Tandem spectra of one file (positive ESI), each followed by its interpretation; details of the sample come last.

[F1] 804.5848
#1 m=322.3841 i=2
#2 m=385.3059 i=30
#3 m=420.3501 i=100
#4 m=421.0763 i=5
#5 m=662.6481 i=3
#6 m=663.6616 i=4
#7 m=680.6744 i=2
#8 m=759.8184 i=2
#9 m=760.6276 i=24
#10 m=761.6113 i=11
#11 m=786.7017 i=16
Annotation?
The ion is C47H83NO7P+. Class: Glycerophospholipids. This scan alone may not settle the call. Elutes at 3494 s.

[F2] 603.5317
#1 m=93.0696 i=31 <C7H9+>
#2 m=95.0853 i=100 <C7H11+>
#3 m=97.1009 i=52 <C7H13+>
#4 m=107.0851 i=28 <C8H11+>
#5 m=109.1008 i=62 <C8H13+>
#6 m=111.0802 i=7 <C7H11O+>
#7 m=111.1165 i=18 <C8H15+>
#8 m=121.1007 i=68 <C9H13+>
#9 m=123.1163 i=21 <C9H15+>
#10 m=133.1007 i=6 <C10H13+>
#11 m=135.1163 i=56 <C10H15+>
#12 m=137.1319 i=8 <C10H17+>
#13 m=149.1318 i=25 <C11H17+>
#14 m=151.1474 i=7 <C11H19+>
#15 m=163.1473 i=10 <C12H19+>
#16 m=165.1633 i=7 <C12H21+>
#17 m=203.1785 i=7 <C15H23+>
#18 m=247.2406 i=10 <C18H31+>
#19 m=265.2513 i=11 <C18H33O+>
#20 m=269.2252 i=7 <C20H29+>
#21 m=287.2358 i=10 <C20H31O+>
#22 m=603.5313 i=9 <precursor>
Identity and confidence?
Ion C39H71O4+, likely [M+H-H2O]+ of C39H72O5; structure open. Class: Glycerolipids. Elutes at 3531 s.

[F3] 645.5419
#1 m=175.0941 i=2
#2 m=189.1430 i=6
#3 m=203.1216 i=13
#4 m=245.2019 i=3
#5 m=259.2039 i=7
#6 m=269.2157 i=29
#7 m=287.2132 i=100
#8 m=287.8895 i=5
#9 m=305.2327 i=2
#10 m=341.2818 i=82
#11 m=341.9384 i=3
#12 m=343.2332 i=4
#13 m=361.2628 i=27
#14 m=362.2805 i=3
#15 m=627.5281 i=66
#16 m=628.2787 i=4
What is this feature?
Ion formula probably C41H73O5+. This scan alone may not settle the call. Elutes at 3532 s.

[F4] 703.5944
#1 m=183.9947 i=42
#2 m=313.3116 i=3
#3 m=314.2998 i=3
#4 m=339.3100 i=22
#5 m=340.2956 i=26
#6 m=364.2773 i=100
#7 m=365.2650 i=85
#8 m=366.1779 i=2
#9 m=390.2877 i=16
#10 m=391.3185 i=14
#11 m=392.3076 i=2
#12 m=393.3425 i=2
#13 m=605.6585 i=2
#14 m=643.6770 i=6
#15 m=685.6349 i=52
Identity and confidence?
Ion formula probably C43H79N2O5+. This ion alone may not settle the call. Elutes at 3539 s.

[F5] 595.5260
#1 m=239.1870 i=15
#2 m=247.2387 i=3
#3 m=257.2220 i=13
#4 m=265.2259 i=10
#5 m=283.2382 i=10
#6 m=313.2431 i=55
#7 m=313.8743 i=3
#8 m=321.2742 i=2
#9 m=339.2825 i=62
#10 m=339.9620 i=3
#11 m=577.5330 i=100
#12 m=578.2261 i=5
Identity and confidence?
Ion formula probably C37H71O5+. Much of the strong signal is not assigned to this ion. Elutes at 3519 s.

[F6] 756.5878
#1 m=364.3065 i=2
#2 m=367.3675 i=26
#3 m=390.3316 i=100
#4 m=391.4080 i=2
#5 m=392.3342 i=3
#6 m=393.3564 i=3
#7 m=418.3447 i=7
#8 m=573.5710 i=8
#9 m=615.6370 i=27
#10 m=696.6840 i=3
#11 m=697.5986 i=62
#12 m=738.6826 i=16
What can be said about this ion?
The ion is C43H83NO7P+. This scan alone may not settle the call. Elutes at 3528 s.

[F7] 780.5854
#1 m=364.2707 i=4
#2 m=389.3236 i=40
#3 m=390.2753 i=3
#4 m=392.2914 i=100 <C20H43NO4P+>
#5 m=417.3453 i=3
#6 m=420.3110 i=3
#7 m=639.5868 i=5
#8 m=762.6259 i=14
What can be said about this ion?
Ion formula probably C45H83NO7P+. Elutes at 3526 s.

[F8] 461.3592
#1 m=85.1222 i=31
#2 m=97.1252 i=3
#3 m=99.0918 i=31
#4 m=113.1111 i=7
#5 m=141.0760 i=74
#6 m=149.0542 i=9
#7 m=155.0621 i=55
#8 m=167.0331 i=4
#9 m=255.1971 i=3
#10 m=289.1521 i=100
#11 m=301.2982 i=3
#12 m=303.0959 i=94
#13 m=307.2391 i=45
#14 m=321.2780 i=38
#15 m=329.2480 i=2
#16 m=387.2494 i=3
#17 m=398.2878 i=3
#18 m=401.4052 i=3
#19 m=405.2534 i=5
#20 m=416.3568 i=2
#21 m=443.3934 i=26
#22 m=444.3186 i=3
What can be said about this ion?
The ion is C29H49O4+. This scan alone may not settle the call. Much of the strong signal is not assigned to this ion. Elutes at 3523 s.

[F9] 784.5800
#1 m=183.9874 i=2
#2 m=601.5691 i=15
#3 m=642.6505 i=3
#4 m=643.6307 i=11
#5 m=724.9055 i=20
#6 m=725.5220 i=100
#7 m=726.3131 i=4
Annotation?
Ion formula probably C44H83NO8P+. This scan alone may not settle the call. Much of the strong signal is not assigned to this ion. Elutes at 3517 s.

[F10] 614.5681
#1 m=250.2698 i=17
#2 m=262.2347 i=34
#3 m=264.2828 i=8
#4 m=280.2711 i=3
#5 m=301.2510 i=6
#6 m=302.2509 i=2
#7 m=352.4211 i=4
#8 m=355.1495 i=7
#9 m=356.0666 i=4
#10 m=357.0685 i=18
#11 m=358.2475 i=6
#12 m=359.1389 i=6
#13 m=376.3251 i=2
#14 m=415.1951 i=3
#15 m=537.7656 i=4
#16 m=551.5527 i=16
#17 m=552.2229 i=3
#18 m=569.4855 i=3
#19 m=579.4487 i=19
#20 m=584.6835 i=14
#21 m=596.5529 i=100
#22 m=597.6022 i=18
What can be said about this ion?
Ion formula probably C37H76NO5+. Elutes at 3501 s.

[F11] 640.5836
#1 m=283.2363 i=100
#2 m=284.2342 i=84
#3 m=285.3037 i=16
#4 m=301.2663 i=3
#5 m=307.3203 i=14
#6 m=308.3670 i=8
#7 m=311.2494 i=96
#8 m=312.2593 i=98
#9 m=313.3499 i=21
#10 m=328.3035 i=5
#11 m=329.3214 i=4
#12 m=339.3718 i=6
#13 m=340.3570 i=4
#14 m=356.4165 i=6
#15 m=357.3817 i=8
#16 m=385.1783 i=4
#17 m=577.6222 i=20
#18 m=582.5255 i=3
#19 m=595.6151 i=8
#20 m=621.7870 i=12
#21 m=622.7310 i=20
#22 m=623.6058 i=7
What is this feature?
Ion formula probably C39H78NO5+. This scan alone may not settle the call. Much of the strong signal is not assigned to this ion. Elutes at 3514 s.

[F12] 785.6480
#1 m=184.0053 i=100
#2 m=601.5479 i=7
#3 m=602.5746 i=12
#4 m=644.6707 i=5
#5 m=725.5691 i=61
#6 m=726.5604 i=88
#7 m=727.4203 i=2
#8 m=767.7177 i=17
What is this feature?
Ion formula probably C45H90N2O6P+. This scan alone may not settle the call. Elutes at 3516 s.

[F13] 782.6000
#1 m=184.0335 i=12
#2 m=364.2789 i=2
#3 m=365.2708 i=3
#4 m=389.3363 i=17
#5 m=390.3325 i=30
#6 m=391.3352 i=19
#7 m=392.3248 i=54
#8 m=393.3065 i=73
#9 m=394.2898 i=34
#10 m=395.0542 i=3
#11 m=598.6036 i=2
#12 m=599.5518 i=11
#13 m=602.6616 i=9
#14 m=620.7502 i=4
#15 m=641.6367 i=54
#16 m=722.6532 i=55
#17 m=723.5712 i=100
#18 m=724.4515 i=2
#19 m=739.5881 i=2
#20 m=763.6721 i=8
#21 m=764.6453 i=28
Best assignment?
Ion formula probably C45H85NO7P+. This scan alone may not settle the call. Elutes at 3504 s.

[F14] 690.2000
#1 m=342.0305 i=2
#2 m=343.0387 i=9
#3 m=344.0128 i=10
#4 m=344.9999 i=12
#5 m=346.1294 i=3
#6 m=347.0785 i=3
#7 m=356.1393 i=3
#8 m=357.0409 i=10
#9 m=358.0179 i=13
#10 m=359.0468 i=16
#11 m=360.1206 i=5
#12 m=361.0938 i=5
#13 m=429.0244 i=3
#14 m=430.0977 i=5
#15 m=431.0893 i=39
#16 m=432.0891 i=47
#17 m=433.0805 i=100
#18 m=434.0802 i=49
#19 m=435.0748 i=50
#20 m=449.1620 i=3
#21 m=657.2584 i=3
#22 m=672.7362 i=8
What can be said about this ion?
Tentative formulas, best first: C33H40NO11S2+ (score 0.40, explains 94%). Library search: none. Elutes at 3518 s.

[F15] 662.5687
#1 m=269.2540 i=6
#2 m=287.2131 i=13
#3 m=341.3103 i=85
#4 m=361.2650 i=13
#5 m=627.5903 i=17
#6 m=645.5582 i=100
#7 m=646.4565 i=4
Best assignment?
Ion formula probably C41H76NO5+. This ion alone may not settle the call. Much of the strong signal is not assigned to this ion. Elutes at 3534 s.

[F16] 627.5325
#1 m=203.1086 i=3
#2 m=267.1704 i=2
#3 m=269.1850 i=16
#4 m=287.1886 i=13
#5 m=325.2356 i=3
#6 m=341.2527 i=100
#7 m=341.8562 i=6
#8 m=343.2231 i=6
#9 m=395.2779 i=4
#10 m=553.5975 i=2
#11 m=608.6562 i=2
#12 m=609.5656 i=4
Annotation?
The ion is C41H71O4+. This scan alone may not settle the call. Much of the strong signal is not assigned to this ion. Elutes at 3544 s.

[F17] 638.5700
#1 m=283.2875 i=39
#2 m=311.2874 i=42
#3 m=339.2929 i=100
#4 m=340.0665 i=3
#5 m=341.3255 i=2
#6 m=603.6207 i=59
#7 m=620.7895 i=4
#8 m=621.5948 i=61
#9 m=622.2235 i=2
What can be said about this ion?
The ion is C39H76NO5+. This scan alone may not settle the call. Much of the strong signal is not assigned to this ion. Elutes at 3527 s.

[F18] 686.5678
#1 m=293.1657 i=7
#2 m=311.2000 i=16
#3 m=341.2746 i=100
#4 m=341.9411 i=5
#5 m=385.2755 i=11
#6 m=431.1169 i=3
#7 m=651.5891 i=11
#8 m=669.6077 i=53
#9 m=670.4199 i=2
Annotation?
Ion formula probably C43H76NO5+. This scan alone may not settle the call. Elutes at 3498 s.

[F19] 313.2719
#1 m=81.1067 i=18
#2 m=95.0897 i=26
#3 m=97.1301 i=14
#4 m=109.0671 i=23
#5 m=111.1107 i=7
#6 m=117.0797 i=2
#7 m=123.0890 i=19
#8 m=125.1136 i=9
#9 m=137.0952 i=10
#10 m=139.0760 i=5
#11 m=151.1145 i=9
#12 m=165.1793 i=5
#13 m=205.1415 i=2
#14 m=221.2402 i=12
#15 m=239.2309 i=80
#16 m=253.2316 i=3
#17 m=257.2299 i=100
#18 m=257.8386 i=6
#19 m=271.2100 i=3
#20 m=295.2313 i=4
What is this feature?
Ion formula probably C19H37O3+. This scan alone may not settle the call. Much of the strong signal is not assigned to this ion. Elutes at 3496 s.

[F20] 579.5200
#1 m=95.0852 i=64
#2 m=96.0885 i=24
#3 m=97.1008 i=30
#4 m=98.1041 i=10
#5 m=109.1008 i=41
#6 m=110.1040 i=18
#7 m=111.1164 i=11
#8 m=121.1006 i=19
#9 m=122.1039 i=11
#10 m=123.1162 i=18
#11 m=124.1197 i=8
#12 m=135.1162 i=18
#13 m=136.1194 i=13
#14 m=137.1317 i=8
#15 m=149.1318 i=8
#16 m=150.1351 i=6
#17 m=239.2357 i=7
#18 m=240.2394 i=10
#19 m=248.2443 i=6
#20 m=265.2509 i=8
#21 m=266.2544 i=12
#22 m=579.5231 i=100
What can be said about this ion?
Low-mass fragments fit 149.1318 C11H17+, 137.1317 C10H17+, 135.1162 C10H15+, 123.1162 C9H15+, 121.1006 C9H13+, 111.1164 C8H15+, 109.1008 C8H13+, 97.1008 C7H13+, 95.0852 C7H11+. No confident formula. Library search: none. Elutes at 3517 s.

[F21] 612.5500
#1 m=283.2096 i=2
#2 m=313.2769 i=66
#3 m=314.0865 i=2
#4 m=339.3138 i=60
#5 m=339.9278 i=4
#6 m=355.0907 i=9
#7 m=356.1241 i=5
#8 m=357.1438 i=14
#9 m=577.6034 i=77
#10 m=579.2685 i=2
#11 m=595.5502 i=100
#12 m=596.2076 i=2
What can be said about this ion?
Ion formula probably C37H74NO5+. This scan alone may not settle the call. Elutes at 3507 s.

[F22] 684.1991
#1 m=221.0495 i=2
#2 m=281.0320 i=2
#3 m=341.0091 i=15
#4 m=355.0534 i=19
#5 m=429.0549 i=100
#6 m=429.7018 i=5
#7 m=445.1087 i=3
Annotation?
Reads as siloxane background ion. This scan alone may not settle the call. Elutes at 3506 s.

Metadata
Organism or sample type: Mus musculus
Mass spectrometer: LTQ Orbitrap Velos
Time: 7 days
Material: lung
Method: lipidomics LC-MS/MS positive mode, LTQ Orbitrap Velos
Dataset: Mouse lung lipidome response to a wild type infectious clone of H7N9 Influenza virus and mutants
